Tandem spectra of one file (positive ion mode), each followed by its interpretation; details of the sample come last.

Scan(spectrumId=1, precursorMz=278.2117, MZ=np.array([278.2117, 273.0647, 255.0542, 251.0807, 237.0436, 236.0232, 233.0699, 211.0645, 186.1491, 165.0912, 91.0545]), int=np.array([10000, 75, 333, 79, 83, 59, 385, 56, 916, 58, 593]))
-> Ion C17H28NO2+, likely [M]+ of C17H28NO2; structure open. (p = 0.76). Collision energy 20.
Assigned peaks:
- 91.0545 = C7H7+
- 165.0912 = C10H13O2+
- 186.1491 = C10H20NO2+ loss of C7H8
- 278.2117 = C17H28NO2+ precursor
Chance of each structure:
- C[N+](C)(CCCCCCCC(=O)O)Cc1ccccc1 as [M]+ (in silico), p=0.15
- 1-(3,5-dimethylpiperidin-1-yl)-3-phenylmethoxypropan-2-ol, CC1CC(C)CN(CC(O)COCc2ccccc2)C1 as [M+H]+, p=0.04
- 10-(benzylamino)decanoic acid, O=C(O)CCCCCCCCCNCc1ccccc1 as [M+H]+, p=0.03
- other, p=0.78

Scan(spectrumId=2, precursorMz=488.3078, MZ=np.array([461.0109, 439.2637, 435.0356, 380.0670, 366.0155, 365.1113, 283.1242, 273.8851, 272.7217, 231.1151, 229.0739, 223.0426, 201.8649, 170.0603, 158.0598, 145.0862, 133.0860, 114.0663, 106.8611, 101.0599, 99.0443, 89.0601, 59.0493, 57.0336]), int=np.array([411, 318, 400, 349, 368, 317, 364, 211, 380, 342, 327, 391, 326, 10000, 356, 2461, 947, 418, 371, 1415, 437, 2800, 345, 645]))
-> Small ions: 145.0862 C7H13O3+, 133.0860 C6H13O3+, 101.0599 C5H9O2+, 89.0601 C4H9O2+, 57.0336 C3H5O+. Commonly read as 89.0601 (polyethylene glycol unit), though other structures fit. No confident formula. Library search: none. Collision energy 40.

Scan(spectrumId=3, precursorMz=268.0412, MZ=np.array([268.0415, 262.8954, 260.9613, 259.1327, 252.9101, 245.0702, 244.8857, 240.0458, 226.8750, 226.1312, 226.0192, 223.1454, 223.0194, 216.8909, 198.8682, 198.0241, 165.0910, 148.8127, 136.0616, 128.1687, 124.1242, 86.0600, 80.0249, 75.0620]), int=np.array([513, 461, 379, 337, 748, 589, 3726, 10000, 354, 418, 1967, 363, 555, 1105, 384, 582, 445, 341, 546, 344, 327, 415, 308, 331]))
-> Neutral losses: CO to 240.0458. No confident formula. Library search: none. Collision energy 20.

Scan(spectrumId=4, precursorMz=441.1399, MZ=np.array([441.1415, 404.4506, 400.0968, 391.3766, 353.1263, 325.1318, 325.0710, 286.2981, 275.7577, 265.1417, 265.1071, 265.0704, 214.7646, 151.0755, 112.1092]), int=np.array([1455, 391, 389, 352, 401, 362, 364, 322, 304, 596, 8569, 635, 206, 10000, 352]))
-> Neutral losses: C6H8O6 to 265.1071. Small ions: 151.0755 C9H11O2+. Candidate ion formulas, none certain: C17H27N2NaO8P+, score 0.26. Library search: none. Collision energy 15.

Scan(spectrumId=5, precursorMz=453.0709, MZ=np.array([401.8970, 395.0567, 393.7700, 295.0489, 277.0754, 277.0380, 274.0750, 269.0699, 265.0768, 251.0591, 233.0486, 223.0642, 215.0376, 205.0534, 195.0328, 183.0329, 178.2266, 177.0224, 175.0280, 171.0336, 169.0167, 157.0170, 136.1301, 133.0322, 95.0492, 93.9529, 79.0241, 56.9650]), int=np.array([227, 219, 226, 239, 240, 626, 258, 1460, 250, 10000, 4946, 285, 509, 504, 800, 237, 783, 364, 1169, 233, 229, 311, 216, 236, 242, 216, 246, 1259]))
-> Reads as calcium adduct ion (CaC18H21O11+). (p = 0.52). Collision energy 60.

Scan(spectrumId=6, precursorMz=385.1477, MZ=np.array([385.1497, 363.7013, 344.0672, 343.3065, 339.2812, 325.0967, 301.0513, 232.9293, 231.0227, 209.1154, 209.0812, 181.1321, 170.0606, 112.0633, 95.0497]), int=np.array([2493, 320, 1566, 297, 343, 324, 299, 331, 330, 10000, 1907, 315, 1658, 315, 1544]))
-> Ion C16H26NaO9+, likely [M+Na]+ of C16H26O9; structure open. A better scan would help confirm this. (p = 0.73). Collision energy 25.
Assigned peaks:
- 95.0497 = C6H7O+
- 209.0812 = C11H13O4+
- 209.1154 = C10H18NaO3+
- 385.1497 = C16H26NaO9+ precursor

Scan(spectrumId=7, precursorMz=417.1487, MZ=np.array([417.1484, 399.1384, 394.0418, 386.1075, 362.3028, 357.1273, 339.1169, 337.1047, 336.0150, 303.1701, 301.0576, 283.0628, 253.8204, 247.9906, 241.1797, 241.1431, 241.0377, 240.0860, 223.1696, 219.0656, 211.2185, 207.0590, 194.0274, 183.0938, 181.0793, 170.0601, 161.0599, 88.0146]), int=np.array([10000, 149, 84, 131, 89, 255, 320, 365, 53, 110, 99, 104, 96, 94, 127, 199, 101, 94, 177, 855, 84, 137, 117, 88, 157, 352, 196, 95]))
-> Best ion formula, uncertain: C21H25N2O5S+. (p = 0.57). Collision energy 15.
Assigned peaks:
- 161.0599 = C10H9O2+
- 170.0601 = C11H8NO+
- 181.0793 = C9H13N2S+
- 194.0274 = C9H8NO2S+
- 207.0590 = C10H11N2OS+
- 219.0656 = C12H11O4+
- 241.0377 = C13H7NO4+•
- 241.1431 = C13H21O4+
- 303.1701 = C17H23N2O3+
- 339.1169 = C19H19N2O2S+ loss of C2H6O3
- 357.1273 = C19H21N2O3S+ loss of C2H4O2
- 399.1384 = C21H23N2O4S+ loss of H2O
- 417.1484 = C21H25N2O5S+ precursor
Chance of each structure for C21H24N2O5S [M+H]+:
- CNCCN1C(=O)C(OC(C)=O)C(c2ccc(OC)cc2)S(=O)c2ccccc21 (in silico), p=0.11
- other, p=0.89

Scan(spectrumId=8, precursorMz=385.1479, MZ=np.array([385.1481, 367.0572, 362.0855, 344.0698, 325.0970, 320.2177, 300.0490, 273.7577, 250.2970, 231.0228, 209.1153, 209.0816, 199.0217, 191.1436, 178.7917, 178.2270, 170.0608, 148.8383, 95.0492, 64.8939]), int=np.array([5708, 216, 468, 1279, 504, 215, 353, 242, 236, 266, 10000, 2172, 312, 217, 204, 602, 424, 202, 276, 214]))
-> Ion C16H26NaO9+, likely [M+Na]+ of C16H26O9; structure open. A better scan would help confirm this. (p = 0.72). Collision energy 15.
Assigned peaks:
- 209.0816 = C11H13O4+
- 209.1153 = C10H18NaO3+
- 385.1481 = C16H26NaO9+ precursor

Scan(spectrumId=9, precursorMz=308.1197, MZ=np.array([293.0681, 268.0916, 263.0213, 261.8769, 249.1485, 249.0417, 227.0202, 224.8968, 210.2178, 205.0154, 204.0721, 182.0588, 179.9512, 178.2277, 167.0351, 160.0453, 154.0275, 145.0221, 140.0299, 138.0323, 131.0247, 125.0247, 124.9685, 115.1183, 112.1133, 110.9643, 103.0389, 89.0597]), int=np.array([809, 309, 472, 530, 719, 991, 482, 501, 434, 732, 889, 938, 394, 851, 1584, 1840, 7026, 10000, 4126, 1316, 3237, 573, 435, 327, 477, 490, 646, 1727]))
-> Small ions: 103.0389 C4H7O3+, 89.0597 C4H9O2+. Commonly read as 89.0597 (polyethylene glycol unit), though other structures fit. No confident formula. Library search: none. Collision energy 30.

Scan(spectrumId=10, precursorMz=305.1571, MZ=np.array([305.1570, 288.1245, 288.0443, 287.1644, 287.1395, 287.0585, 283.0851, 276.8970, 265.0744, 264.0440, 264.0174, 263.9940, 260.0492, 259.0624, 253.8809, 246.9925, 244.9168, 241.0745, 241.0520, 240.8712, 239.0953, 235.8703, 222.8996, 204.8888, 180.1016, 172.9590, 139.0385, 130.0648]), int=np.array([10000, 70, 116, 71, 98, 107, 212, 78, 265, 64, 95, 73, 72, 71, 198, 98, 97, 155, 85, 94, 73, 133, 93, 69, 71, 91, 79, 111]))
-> Composition C12H26NaO7+; not identified further. Another ion of the same compound would help confirm this. Collision energy 20.

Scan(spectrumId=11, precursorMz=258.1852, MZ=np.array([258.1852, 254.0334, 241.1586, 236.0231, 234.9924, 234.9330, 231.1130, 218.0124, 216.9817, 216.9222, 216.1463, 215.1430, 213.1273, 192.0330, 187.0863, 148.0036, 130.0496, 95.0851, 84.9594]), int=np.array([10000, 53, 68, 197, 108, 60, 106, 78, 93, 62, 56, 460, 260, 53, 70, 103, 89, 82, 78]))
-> Best ion formula, uncertain: C17H24NO+. Collision energy 20.

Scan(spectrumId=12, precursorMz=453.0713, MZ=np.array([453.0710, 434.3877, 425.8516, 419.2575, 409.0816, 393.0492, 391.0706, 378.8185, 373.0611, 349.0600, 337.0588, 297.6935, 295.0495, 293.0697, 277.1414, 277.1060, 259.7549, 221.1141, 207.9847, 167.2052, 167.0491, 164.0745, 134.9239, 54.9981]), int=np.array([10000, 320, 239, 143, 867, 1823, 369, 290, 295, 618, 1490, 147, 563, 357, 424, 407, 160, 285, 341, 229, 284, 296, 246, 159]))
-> Neutral losses: CO2 to 409.0816, C2H4O2 to 393.0492. No confident formula. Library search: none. Collision energy 10.

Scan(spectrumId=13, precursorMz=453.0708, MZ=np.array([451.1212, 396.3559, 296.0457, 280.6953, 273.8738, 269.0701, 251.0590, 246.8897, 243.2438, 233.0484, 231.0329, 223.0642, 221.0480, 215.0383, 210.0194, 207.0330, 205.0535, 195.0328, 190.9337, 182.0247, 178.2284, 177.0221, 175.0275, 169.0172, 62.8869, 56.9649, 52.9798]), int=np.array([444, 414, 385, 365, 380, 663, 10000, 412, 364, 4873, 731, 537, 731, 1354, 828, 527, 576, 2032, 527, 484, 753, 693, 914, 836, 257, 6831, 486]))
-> Reads as calcium adduct ion (CaC18H21O11+). (p = 0.52). Collision energy 80.

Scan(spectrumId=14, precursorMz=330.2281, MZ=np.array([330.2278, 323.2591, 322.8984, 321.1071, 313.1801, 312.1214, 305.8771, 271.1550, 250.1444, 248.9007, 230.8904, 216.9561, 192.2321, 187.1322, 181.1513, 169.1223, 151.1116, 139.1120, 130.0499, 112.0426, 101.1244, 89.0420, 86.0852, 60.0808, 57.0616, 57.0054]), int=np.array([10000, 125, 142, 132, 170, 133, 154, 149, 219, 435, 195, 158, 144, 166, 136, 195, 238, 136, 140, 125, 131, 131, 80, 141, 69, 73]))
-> Composition C17H32NO5+; not identified further. A better scan would help confirm this. Collision energy 15.

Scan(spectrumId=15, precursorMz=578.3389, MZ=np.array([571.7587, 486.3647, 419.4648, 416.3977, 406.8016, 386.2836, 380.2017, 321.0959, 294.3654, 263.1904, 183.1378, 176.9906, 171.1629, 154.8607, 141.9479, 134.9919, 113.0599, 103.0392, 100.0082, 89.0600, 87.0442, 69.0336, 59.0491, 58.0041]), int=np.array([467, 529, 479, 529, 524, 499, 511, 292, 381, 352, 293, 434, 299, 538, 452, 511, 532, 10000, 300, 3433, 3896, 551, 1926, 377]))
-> Small ions: 113.0599 C6H9O2+, 103.0392 C4H7O3+, 89.0600 C4H9O2+, 87.0442 C4H7O2+, 69.0336 C4H5O+, 59.0491 C3H7O+. Commonly read as 89.0600 (polyethylene glycol unit), though other structures fit. No confident formula. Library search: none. Collision energy 80.

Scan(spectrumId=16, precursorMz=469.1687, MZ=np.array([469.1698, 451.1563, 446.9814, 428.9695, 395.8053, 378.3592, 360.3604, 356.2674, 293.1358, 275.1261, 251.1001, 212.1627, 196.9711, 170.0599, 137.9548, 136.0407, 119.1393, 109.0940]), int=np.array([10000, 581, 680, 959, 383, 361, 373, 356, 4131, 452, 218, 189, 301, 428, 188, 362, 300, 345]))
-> Best ion formula, uncertain: C20H30NaO11+. (p = 0.73). Collision energy 15.
Assigned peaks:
- 275.1261 = C14H20NaO4+
- 293.1358 = C14H22NaO5+
- 469.1698 = C20H30NaO11+ precursor

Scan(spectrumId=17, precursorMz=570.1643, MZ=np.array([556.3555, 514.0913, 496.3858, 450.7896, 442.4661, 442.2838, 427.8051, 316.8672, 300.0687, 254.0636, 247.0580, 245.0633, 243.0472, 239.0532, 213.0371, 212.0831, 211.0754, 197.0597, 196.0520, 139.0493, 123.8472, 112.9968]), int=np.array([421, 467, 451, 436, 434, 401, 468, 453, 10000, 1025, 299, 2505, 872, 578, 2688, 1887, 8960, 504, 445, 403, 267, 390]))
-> Candidate ion formulas, none certain: C19H33NNaO17+, score 0.23; C25H32NO12S+, score 0.14. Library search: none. Collision energy 40.

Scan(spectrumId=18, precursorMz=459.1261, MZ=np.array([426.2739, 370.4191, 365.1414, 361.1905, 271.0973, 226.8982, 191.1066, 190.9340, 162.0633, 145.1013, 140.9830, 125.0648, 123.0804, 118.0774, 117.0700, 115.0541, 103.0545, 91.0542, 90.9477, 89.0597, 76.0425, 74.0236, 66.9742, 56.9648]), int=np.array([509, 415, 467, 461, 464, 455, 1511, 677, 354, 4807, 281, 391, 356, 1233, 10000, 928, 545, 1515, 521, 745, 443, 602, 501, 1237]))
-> Ion C19H27N2O7S2+, likely [M+H]+ of C19H26N2O7S2; structure open. A better scan would help confirm this. (p = 0.91). Collision energy 80.
Assigned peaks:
- 74.0236 = C2H4NO2+
- 89.0597 = C4H9O2+
- 91.0542 = C7H7+
- 103.0545 = C8H7+
- 115.0541 = C9H7+
- 117.0700 = C9H9+
- 118.0774 = C9H10+•
- 145.1013 = C11H13+
- 191.1066 = C12H15O2+
- 271.0973 = C16H15O4+
- 365.1414 = C19H25O5S+ loss of H2N2O2S
Chance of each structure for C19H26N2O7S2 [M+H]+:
- CC(Cc1ccc(C(C)C(=O)NC(CSSCC(N)C(=O)O)C(=O)O)cc1)C(=O)O (in silico), p=0.16
- other, p=0.84

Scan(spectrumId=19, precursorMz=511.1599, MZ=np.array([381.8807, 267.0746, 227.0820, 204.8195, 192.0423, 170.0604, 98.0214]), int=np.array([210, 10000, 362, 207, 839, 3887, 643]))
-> Best ion formula, uncertain: C26H24N4NaO6+. (p = 0.81). Collision energy 25.
Assigned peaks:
- 98.0214 = C2H5NNaO2+
- 170.0604 = C11H8NO+
- 192.0423 = C11H7NNaO+
- 267.0746 = C13H12N2NaO3+

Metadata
Species named by the depositors: Homo sapiens
Title: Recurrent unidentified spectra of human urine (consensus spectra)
